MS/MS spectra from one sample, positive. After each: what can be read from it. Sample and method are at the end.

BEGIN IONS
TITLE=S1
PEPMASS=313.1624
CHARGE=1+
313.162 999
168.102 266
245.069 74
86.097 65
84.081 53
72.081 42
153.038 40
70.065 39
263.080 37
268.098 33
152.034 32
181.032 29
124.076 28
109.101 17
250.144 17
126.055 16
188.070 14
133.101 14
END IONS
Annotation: Small ions: 133.101 C10H13+, 109.101 C8H13+, 86.097 C5H12N+, 84.081 C5H10N+, 72.081 C4H10N+, 70.065 C4H8N+. No formula scored well. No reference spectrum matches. Retention time: 2.7 min.

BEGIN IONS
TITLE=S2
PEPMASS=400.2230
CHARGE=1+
400.219 999 C20H31N3NaO4+ (precursor)
287.136 726 C14H20N2NaO3+ loss of C6H11NO
86.097 499 C5H12N+
70.065 276 C4H8N+
84.081 236 C5H10N+
72.081 231 C4H10N+
188.068 209 C9H11NNaO2+
142.063 185 C8H9NNa+
232.071 121 C11H10N3O3+ loss of C9H21NaO
116.071 108 C5H10NO2+
288.140 105
129.102 104 C6H13N2O+
154.084 98 C6H13NNaO2+
89.060 97
73.029 89 C3H5O2+
381.189 89
133.086 87
81.070 85 C6H9+
END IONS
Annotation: Tentative composition C20H31N3NaO4+. Another ion of the same compound would help confirm this. Retention time: 2.7 min.

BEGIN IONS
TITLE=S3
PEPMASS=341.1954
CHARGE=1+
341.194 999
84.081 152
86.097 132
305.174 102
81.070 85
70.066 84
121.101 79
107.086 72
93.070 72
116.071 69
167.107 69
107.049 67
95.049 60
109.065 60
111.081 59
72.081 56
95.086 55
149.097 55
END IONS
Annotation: Losses from the precursor: 2 H2O to 305.174. Small ions: 149.097 C10H13O+, 121.101 C9H13+, 116.071 C5H10NO2+, 107.086 C8H11+, 95.086 C7H11+, 93.070 C7H9+, 86.097 C5H12N+, 84.081 C5H10N+, 81.070 C6H9+, 72.081 C4H10N+, 70.066 C4H8N+. No formula scored well. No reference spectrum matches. Retention time: 2.7 min.

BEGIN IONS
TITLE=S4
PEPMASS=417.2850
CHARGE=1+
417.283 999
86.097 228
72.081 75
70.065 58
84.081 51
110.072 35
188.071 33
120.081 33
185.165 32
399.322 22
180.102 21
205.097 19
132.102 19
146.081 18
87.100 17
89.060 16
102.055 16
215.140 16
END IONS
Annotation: Small ions: 146.081 C6H12NO3+, 120.081 C8H10N+, 102.055 C4H8NO2+, 89.060 C4H9O2+, 86.097 C5H12N+, 84.081 C5H10N+, 72.081 C4H10N+, 70.065 C4H8N+. No formula scored well. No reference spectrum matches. Retention time: 2.7 min.

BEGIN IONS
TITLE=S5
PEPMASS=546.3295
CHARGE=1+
187.108 999 C8H15N2O3+
70.065 482 C4H8N+
86.097 414 C5H12N+
219.150 235 C13H19N2O+
247.144 220 C14H19N2O2+
120.081 211 C8H10N+
72.081 114 C4H10N+
188.112 72
300.192 51 C14H26N3O4+
84.081 46 C5H10N+
248.148 35
129.102 32
84.045 28
110.071 28
87.100 26
220.153 24
71.069 23
227.176 23
END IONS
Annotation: Ion C28H44N5O6+, likely [M+H]+ of C28H43N5O6; structure open. Likely class: Polypeptides. Retention time: 2.7 min.

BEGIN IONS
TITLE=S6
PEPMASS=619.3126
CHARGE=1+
120.081 999 C8H10N+
86.097 718 C5H12N+
70.065 712 C4H8N+
72.081 310 C4H10N+
181.097 162 C9H13N2O2+
84.045 150 C4H6NO+
84.081 144 C5H10N+
102.055 127 C4H8NO2+
136.076 117 C8H10NO+
471.190 107
199.108 100 C9H15N2O3+
229.155 97 C11H21N2O3+
129.102 97 C6H13N2O+
209.093 96 C10H13N2O3+
217.098 87 C12H13N2O2+
87.056 84 C3H7N2O+
104.053 80
262.118 80
END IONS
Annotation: Ion C29H43N6O9+, likely [M+H]+ of C29H42N6O9; structure open. Retention time: 2.7 min.

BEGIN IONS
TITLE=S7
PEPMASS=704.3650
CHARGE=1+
86.097 999 C5H12N+
120.081 406 C8H10N+
70.065 393 C4H8N+
72.081 233 C4H10N+
101.071 221 C4H9N2O+
84.045 195 C4H6NO+
116.071 194 C5H10NO2+
258.108 175 C10H16N3O5+
129.102 136 C6H13N2O+
371.192 128
240.098 112
136.076 111 C8H10NO+
84.081 105 C5H10N+
230.114 104
212.103 100 C9H14N3O3+
354.167 100
263.139 89 C14H19N2O3+
102.055 81 C4H8NO2+
END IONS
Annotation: Ion C33H50N7O10+, likely [M+H]+ of C33H49N7O10; structure open. A better scan would help confirm this. Retention time: 2.7 min.

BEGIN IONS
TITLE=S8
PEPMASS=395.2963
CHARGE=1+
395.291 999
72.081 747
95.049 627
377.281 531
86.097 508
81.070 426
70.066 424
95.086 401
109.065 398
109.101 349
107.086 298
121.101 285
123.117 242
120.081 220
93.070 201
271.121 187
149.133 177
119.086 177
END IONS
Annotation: Small ions: 149.133 C11H17+, 123.117 C9H15+, 121.101 C9H13+, 120.081 C8H10N+, 119.086 C9H11+, 109.101 C8H13+, 107.086 C8H11+, 95.086 C7H11+, 93.070 C7H9+, 86.097 C5H12N+, 81.070 C6H9+, 72.081 C4H10N+, 70.066 C4H8N+. No formula scored well. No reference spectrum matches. Retention time: 2.7 min.

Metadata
Organism: Mus musculus
Instrument: Q Exactive
Sample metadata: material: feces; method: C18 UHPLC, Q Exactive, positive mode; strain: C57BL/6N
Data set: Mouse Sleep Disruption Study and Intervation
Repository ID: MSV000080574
